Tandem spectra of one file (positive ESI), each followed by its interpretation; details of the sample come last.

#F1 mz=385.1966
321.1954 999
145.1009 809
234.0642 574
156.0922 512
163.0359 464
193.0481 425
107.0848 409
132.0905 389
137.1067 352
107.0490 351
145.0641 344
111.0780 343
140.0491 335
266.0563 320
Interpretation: Small ions: 145.1009 C11H13+, 137.1067 C8H13N2+. Formula: undetermined. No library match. Retention time: 6.3 min.

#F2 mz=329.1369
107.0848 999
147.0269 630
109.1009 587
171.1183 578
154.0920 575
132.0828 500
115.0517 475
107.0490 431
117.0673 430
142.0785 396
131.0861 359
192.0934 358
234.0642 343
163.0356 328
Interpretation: Small ions: 131.0861 C10H11+, 109.1009 C8H13+. Formula: undetermined. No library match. Retention time: 6.3 min.

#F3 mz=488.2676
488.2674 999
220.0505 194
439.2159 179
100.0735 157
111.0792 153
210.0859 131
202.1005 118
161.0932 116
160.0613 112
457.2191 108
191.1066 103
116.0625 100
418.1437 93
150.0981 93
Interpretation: Formula: undetermined. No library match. Retention time: 6.3 min.

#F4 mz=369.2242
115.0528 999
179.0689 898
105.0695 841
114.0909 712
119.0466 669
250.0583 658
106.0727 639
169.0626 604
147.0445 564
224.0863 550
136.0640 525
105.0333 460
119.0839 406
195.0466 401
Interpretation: Small ions: 105.0695 C8H9+. Formula: undetermined. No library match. Retention time: 6.3 min.

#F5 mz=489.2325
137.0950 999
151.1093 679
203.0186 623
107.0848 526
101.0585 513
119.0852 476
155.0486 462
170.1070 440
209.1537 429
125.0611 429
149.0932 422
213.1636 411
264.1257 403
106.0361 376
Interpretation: Small ions: 119.0852 C9H11+. Formula: undetermined. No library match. Retention time: 6.4 min.

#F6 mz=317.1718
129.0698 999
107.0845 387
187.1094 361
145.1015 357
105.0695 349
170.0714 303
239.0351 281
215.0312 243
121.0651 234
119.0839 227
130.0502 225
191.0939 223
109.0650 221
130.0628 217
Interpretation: Small ions: 145.1015 C11H13+, 105.0695 C8H9+. Formula: undetermined. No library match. Retention time: 6.4 min.

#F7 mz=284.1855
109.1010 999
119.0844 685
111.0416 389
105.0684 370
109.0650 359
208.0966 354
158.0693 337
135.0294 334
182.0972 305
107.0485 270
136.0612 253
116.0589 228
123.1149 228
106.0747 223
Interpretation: Best ion formula, uncertain: C15H26NO4+. Retention time: 6.5 min.
Peak assignments: 105.0684: C8H9+ | 107.0485: C7H7O+ | 109.0650: C7H9O+ | 109.1010: C8H13+ | 119.0844: C9H11+ | 136.0612: C4H10NO4+ | 182.0972: C13H12N+

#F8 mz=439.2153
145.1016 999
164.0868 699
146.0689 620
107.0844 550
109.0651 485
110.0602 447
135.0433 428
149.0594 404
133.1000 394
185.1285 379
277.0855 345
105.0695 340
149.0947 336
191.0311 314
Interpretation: Small ions: 145.1016 C11H13+, 105.0695 C8H9+. Formula: undetermined. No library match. Retention time: 6.5 min.

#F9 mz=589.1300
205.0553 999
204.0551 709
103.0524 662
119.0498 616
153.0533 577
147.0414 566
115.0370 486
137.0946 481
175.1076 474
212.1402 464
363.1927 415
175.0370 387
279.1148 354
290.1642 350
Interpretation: Formula: undetermined. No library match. Retention time: 6.5 min.

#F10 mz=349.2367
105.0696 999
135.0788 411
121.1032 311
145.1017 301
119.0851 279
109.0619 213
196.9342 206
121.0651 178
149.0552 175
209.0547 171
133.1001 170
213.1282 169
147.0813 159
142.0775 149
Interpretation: Ion C21H33O4+, likely [M+H]+ of C21H32O4; structure open. Retention time: 6.5 min.
Peak assignments: 105.0696: C8H9+ | 119.0851: C9H11+ | 121.0651: C8H9O+ | 135.0788: C9H11O+ | 145.1017: C11H13+ | 147.0813: C10H11O+

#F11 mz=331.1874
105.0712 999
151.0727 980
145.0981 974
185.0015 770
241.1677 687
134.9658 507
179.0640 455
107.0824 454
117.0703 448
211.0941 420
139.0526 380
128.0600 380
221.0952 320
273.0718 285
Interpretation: Ion formula C18H28NaO4+; adduct and structure open. This ion alone may not settle the call. Retention time: 6.5 min.
Peak assignments: 117.0703: C9H9+ | 151.0727: C7H12NaO2+

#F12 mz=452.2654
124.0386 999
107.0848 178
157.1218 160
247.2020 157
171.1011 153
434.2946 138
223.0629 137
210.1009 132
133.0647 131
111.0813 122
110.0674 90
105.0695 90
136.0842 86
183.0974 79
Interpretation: Small ions: 111.0813 C7H11O+, 105.0695 C8H9+. Formula: undetermined. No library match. Retention time: 6.6 min.

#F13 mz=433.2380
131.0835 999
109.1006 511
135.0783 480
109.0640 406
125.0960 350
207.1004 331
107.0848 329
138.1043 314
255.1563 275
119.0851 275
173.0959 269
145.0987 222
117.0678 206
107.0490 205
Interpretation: Small ions: 119.0851 C9H11+, 109.1006 C8H13+. Formula: undetermined. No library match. Retention time: 6.6 min.

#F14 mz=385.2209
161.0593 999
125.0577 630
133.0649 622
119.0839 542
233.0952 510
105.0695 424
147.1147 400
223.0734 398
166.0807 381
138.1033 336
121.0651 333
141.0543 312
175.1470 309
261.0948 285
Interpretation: Small ions: 105.0695 C8H9+. Formula: undetermined. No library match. Retention time: 6.6 min.

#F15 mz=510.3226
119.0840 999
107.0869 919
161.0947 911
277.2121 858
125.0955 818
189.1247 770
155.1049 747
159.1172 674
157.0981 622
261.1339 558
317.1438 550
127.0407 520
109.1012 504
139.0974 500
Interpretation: Small ions: 159.1172 C12H15+, 109.1012 C8H13+. Formula: undetermined. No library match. Retention time: 6.6 min.

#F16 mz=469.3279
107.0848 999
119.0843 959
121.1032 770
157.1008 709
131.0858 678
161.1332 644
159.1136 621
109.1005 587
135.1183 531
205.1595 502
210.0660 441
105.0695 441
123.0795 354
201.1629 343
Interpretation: Small ions: 157.1008 C12H13+, 131.0858 C10H11+, 105.0695 C8H9+. Formula: undetermined. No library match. Retention time: 6.7 min.

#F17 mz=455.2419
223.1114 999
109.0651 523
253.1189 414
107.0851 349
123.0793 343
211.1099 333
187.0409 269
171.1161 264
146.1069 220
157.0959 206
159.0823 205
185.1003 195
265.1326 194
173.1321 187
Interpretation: Best ion formula, uncertain: C27H35O6+. Retention time: 6.7 min.
Peak assignments: 107.0851: C8H11+ | 109.0651: C7H9O+ | 123.0793: C8H11O+ | 171.1161: C13H15+ | 173.1321: C13H17+ | 211.1099: C15H15O+ | 223.1114: C16H15O+

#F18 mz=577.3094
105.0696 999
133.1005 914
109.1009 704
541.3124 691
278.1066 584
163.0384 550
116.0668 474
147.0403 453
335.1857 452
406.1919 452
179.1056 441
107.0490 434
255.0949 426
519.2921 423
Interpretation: Small ions: 109.1009 C8H13+, 105.0696 C8H9+. Formula: undetermined. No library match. Retention time: 6.7 min.

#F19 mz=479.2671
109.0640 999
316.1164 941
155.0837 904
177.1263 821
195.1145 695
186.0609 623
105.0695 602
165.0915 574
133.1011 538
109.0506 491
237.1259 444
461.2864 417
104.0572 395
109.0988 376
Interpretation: Small ions: 105.0695 C8H9+. Formula: undetermined. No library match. Retention time: 6.8 min.

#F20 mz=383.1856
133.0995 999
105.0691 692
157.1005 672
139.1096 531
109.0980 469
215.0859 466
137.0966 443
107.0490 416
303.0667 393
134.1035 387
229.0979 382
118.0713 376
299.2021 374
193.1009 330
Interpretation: Small ions: 157.1005 C12H13+, 137.0966 C9H13O+. Formula: undetermined. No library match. Retention time: 6.8 min.

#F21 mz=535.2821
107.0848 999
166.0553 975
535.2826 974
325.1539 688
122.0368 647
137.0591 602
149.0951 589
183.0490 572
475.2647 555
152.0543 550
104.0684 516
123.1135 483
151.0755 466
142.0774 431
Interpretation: Formula: undetermined. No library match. Retention time: 6.8 min.

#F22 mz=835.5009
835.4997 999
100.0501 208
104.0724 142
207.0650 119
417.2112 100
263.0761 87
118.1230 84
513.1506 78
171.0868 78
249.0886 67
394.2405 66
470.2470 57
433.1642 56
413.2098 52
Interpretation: Small ions: 118.1230 C6H16NO+. Formula: undetermined. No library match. Retention time: 6.8 min.

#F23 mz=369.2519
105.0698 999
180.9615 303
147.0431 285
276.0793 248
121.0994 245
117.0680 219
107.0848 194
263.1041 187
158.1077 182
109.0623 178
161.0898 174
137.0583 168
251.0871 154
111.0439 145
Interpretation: Small ions: 105.0698 C8H9+. Formula: undetermined. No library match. Retention time: 6.8 min.

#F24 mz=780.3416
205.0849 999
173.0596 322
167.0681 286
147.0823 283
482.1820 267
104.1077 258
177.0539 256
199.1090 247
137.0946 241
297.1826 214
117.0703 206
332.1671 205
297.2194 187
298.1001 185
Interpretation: Small ions: 117.0703 C9H9+, 104.1077 C5H14NO+. Commonly read as 104.1077 (choline), though other structures fit. Formula: undetermined. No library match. Retention time: 6.8 min.

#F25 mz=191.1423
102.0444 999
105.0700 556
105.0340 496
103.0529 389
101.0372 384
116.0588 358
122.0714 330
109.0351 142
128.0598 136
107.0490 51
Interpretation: Best ion formula, uncertain: C13H19O+. Retention time: 6.9 min.
Peak assignments: 101.0372: C8H5+ (loss of C5H14O) | 103.0529: C8H7+ (loss of C5H12O) | 105.0340: C7H5O+ (loss of C6H14) | 105.0700: C8H9+ (loss of C5H10O) | 107.0490: C7H7O+ (loss of C6H12)

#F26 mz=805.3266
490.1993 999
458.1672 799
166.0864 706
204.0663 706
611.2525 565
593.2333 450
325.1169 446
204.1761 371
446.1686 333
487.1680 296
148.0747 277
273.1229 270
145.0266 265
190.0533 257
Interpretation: Tentatively Ep-PxB-5, C=CC1=C(C)C(=Cc2[nH]c(C3c4[nH]c(Cc5[nH]c(C=O)c(C)c5CCOC5OC(CO)C(O)C(O)C5O)c(C)c4C(=O)C3C(=O)OC)c(CCC(=O)O)c2C)NC1=O or a related isomer (C41H48N4O13, [M+H]+). Likely class: Tetrapyrroles and derivatives. Retention time: 6.9 min.
Peak assignments: 148.0747: C9H10NO+ | 166.0864: C9H12NO2+ | 204.0663: C11H10NO3+ | 273.1229: C15H17N2O3+ | 325.1169: C18H17N2O4+ | 446.1686: C25H24N3O5+
Chance of each structure for C41H48N4O13 [M+H]+: Ep-PxB-5, C=CC1=C(C)C(=Cc2[nH]c(C3c4[nH]c(Cc5[nH]c(C=O)c(C)c5CCOC5OC(CO)C(O)C(O)C5O)c(C)c4C(=O)C3C(=O)OC)c(CCC(=O)O)c2C)NC1=O 0.52 | not listed 0.48

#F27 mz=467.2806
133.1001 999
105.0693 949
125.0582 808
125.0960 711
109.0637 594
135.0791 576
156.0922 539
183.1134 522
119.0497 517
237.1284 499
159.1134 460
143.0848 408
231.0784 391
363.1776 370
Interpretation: Small ions: 143.0848 C11H11+, 105.0693 C8H9+. Formula: undetermined. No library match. Retention time: 6.9 min.

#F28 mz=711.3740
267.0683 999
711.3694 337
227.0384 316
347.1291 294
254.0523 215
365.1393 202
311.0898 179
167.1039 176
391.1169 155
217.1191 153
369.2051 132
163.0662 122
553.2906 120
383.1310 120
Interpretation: Formula: undetermined. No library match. Retention time: 6.9 min.

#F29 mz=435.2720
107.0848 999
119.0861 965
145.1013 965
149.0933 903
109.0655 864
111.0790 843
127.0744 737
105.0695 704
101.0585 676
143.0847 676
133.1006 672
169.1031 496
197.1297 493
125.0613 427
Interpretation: Small ions: 145.1013 C11H13+, 119.0861 C9H11+, 109.0655 C7H9O+, 105.0695 C8H9+. Formula: undetermined. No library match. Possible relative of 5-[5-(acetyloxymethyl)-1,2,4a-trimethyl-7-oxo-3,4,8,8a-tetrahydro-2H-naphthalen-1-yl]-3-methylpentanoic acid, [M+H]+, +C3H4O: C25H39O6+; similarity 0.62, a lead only. Retention time: 6.9 min.

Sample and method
Sample origin: Oldenlandia diffusa
MS platform: 6545 Q-TOF LC/MS
Preparation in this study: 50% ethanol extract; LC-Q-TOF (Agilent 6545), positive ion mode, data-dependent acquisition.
Extract: 50% ethanol
Material: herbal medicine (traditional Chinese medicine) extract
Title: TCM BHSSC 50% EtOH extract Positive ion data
